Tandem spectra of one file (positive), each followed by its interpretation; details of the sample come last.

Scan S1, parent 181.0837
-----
{56.9657, 41}
{57.9977, 19}
{84.9605, 170}
{86.0799, 21}
{102.9710, 42}
{107.0860, 28}
{116.9668, 48}
{121.1019, 36}
{123.0422, 999} <C5H8NaO2+ loss of C3H6O>
{123.0809, 118} <C8H11O+ loss of H3NaO2>
{123.9157, 23}
{139.0759, 33}
{149.0238, 64}
{153.8533, 25}
{156.9982, 27}
{158.0176, 39}
{159.0138, 167}
{161.8832, 26}
{163.0398, 32}
{163.0762, 24}
{181.0840, 627} <C8H14NaO3+ precursor>
-----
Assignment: Tentative composition C8H14NaO3+.
Structure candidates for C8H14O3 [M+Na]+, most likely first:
- 1-hydroxypropyl 2-methylbut-2-enoate, CC=C(C)C(=O)OC(O)CC, p=27%
- 4-hydroxy-4-methylheptane-2,6-dione, CC(=O)CC(C)(O)CC(C)=O, p=9%
- 1-hydroxypropyl 3-methylbut-2-enoate, CCC(O)OC(=O)C=C(C)C, p=7%
- 6-hydroxy-6-methylheptane-2,4-dione, CC(=O)CC(=O)CC(C)(C)O, p=6%
- not listed, p=51%

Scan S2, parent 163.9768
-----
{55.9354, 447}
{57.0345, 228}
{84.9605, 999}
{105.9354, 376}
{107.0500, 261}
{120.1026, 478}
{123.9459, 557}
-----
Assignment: Likely inorganic or metal-containing ion.

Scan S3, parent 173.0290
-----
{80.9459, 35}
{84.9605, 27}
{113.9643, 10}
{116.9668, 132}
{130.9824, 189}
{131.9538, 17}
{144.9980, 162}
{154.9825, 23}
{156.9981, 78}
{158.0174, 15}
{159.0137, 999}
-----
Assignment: Reads as magnesium adduct ion (MgC4H6N4ONa+).

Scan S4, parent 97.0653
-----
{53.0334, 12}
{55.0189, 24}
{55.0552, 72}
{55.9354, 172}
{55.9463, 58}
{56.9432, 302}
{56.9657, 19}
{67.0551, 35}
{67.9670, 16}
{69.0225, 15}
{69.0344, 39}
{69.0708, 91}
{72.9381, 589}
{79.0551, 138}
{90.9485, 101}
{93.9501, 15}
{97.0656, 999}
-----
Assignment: Precursor loses H2O to 79.0551, CO to 69.0708, C2H2O to 55.0552. Low-mass fragments fit 79.0551 C6H7+, 69.0708 C5H9+, 69.0344 C4H5O+, 67.0551 C5H7+.

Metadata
Mass spectrometer: Q Exactive
Run details: material: chemical standards for GNPS library; run type: standard
Study: MSMS-Chooser - GNPS00007
MassIVE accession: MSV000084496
